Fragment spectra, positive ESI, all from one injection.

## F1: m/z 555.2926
strong (>30%): 98.9842 [H4O4P+] 155.0105 [C3H8O5P+] 313.2739 [C19H37O3+]
medium (5-30%): 57.0704 [C4H9+] 71.0858 [C5H11+] 81.0338 [C5H5O+] 81.0702 [C6H9+] 83.0858 [C6H11+] 85.1011 [C6H13+] 95.0855 [C7H11+] 104.1070 109.1015 [C8H13+] 239.2378 [C16H31O+]
weak (<5%): 57.0340 97.1015 109.0285 123.1170 140.0684 262.8382 314.2765 317.0631 393.2417
Probably LPI 16:0, C25H49O12P, as [M+H-H2O]+. Estimated probability 0.83. It comes off at 362 s.

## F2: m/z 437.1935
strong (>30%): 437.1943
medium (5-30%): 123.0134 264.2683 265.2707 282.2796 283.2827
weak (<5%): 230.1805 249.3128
Ion formula probably C24H30NaO6+. It comes off at 363 s.

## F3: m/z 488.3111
strong (>30%): 104.1071 [C5H14NO+] 429.2383 [C20H39NaO6P+ (C3H9N lost)]
medium (5-30%): 86.0966 [C5H12N+] 488.3133 [C23H48NNaO6P+ (precursor)]
weak (<5%): 60.0208 130.0222 146.9819 [C2H5NaO4P+] 165.1147 379.9749 430.2420
Ion C23H48NNaO6P+, likely [M+Na]+ of C23H48NO6P; structure open. Class: Glycerophospholipids. Estimated probability 0.97. It comes off at 362 s.

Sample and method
Sample origin: Mus musculus
Acquired on: Q Exactive
Run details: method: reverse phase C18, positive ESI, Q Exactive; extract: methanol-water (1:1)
Title: ABX 3D Mouse Plates 1-16
Accession: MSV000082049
